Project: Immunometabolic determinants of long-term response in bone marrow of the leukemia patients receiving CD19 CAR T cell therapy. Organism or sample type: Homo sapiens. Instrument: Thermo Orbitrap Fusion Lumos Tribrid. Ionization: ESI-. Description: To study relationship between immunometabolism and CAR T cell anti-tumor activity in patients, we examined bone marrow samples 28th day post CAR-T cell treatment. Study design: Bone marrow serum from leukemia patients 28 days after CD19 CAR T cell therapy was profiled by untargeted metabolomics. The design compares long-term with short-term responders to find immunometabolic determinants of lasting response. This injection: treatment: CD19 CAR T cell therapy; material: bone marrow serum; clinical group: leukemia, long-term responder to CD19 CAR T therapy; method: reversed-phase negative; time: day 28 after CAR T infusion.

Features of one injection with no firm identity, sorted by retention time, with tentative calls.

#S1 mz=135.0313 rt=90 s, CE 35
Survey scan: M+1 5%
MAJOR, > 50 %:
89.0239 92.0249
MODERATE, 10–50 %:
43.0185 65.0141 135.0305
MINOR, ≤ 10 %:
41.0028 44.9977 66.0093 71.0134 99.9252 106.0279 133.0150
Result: Composition C5H3N4O-; not identified further.

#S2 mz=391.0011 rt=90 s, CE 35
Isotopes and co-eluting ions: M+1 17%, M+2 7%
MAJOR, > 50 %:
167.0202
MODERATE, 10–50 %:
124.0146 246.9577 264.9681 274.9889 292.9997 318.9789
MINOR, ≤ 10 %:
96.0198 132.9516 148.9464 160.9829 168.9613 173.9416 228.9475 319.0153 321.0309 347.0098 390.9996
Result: Likely inorganic or metal-containing ion. This scan alone may not settle the call. Confidence 0.78.

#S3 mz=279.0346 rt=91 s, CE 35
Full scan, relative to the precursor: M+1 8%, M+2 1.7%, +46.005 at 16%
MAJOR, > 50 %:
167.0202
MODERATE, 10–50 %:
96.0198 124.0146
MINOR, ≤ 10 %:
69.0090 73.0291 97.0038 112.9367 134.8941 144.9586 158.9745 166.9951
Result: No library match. No confident formula.

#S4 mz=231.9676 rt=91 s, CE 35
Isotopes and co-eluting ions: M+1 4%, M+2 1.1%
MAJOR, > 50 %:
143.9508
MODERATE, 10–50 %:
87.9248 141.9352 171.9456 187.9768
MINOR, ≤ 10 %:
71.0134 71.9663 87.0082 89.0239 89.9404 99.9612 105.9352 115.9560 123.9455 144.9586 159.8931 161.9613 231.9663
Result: Likely inorganic or metal-containing ion. Confidence 0.80.

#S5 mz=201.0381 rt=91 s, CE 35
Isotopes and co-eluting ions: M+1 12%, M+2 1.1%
MAJOR, > 50 %:
89.0239 [C3H5O3-]
MODERATE, 10–50 %:
43.0185 [C2H3O-]
MINOR, ≤ 10 %:
41.0028
Result: Best ion formula, uncertain: C6H10NaO6-. Another ion of the same compound would help confirm this. Confidence 0.75.

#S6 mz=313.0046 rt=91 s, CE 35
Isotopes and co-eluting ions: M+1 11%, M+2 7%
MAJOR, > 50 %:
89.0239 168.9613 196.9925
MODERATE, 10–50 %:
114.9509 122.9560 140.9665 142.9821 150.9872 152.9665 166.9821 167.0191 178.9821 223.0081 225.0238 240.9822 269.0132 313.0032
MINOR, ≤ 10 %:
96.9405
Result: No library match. No confident formula. Mass differences fit CO2 to 269.0132.

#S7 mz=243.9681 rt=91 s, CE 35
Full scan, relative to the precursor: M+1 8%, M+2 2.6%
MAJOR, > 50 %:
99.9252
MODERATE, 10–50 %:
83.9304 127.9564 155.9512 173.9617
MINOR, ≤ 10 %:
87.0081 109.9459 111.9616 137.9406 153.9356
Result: Likely inorganic or metal-containing ion. Confidence 0.80.

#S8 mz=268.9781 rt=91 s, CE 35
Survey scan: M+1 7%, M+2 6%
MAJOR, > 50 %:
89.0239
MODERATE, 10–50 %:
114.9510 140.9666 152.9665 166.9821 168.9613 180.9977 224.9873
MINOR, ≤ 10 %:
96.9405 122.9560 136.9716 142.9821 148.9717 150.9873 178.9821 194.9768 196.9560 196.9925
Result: Likely inorganic or metal-containing ion. Confidence 0.80.

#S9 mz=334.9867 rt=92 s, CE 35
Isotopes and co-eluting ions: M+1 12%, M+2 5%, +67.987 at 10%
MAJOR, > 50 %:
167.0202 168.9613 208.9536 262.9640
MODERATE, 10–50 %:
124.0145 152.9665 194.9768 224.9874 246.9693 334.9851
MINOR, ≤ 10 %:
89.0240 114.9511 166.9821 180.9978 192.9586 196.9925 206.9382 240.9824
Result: Likely inorganic or metal-containing ion. Confidence 0.80.

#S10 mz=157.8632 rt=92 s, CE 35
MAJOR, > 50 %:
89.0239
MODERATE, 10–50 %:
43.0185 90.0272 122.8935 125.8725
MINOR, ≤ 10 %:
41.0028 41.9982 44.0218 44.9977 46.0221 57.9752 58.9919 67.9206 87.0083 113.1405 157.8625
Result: Likely inorganic or metal-containing ion. This scan alone may not settle the call. Confidence 0.78.

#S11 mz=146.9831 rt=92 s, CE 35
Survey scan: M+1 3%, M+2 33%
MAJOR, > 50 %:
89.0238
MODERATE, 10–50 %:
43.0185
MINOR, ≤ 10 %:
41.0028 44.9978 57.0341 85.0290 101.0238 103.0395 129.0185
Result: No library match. No confident formula.

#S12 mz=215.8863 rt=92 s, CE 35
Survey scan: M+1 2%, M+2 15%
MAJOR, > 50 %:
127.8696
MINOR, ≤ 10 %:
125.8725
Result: Likely inorganic or metal-containing ion. Confidence 0.80.

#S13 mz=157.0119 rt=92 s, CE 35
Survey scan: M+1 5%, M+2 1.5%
MAJOR, > 50 %:
89.0239 [C3H5O3-]
MODERATE, 10–50 %:
43.0185 [C2H3O-]
MINOR, ≤ 10 %:
41.0028 [C2HO-] 44.9977 [CHO2-] 125.8725
Result: Likely Lactic acid, CC(O)C(=O)O (C3H6O3, [M-H+HCOONa]-). Another ion of the same compound would help confirm this. Confidence 0.74.

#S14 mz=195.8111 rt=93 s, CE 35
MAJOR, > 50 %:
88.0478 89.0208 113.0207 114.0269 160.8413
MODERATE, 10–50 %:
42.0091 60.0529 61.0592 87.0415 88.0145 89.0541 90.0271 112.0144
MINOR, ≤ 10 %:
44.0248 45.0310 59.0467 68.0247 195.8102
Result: Likely inorganic or metal-containing ion. This scan alone may not settle the call. Confidence 0.78.

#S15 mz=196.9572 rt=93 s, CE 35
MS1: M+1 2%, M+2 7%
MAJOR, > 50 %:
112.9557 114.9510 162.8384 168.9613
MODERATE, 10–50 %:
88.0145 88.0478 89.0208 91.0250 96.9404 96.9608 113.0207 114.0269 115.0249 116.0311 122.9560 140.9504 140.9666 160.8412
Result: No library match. No confident formula. Mass differences fit CO to 168.9613, C2H2O3 to 122.9560.

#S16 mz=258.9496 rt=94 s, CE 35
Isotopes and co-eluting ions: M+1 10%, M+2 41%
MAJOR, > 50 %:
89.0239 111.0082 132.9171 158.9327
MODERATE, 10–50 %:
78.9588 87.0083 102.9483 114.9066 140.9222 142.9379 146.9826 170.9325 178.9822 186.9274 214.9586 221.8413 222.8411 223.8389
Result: Likely inorganic or metal-containing ion. Confidence 0.80.

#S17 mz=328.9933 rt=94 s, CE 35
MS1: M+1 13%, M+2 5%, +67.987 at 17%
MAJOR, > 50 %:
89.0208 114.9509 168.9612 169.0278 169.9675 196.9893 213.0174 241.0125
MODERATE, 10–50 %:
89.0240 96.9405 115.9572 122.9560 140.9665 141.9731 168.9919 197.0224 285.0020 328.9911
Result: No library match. No confident formula. Mass differences fit CO2 to 285.0020.

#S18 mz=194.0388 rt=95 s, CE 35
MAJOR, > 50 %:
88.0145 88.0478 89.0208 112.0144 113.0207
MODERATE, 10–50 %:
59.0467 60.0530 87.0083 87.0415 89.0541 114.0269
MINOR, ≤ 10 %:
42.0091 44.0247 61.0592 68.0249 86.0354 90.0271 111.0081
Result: Reads as magnesium adduct ion (MgC3H10N2O6-). Confidence 0.55.

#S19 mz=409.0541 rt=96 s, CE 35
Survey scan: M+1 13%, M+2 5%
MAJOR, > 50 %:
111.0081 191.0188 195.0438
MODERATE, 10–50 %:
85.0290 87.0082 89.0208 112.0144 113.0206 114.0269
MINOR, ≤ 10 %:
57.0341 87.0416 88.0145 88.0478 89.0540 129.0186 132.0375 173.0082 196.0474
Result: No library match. No confident formula.

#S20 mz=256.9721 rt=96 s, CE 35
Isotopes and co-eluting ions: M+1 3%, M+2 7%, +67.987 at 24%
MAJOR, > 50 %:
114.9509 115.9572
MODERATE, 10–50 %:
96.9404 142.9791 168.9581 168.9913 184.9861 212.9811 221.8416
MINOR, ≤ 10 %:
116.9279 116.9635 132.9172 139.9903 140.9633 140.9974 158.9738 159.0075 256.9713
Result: Likely inorganic or metal-containing ion. Confidence 0.80.

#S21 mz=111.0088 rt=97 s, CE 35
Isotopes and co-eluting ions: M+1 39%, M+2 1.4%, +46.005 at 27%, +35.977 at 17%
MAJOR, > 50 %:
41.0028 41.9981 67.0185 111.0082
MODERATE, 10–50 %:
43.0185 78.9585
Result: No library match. No confident formula. Mass differences fit CO2 to 67.0185.

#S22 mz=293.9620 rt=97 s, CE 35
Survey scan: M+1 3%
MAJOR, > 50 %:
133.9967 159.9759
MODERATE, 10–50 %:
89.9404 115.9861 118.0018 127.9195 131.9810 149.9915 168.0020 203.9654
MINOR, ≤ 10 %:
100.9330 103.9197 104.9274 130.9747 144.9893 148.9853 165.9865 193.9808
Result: Likely inorganic or metal-containing ion. Confidence 0.80.

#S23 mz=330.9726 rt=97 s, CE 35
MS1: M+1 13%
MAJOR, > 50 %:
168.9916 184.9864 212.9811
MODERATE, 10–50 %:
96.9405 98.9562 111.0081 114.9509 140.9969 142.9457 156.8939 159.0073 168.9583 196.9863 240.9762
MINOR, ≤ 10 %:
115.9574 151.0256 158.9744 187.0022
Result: Likely inorganic or metal-containing ion. Confidence 0.80.

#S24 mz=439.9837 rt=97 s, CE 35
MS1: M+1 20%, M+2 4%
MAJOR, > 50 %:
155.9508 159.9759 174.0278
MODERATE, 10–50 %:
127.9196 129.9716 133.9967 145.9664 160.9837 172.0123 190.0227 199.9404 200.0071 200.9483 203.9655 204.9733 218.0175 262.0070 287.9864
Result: Reads as iron adduct ion (FeC11H16N2O11S-). Confidence 0.55.

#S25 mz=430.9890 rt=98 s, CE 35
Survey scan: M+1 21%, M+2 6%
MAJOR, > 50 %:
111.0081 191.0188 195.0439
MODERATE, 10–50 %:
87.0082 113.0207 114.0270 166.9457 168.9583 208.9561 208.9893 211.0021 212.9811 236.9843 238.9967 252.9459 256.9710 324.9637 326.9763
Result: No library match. No confident formula.
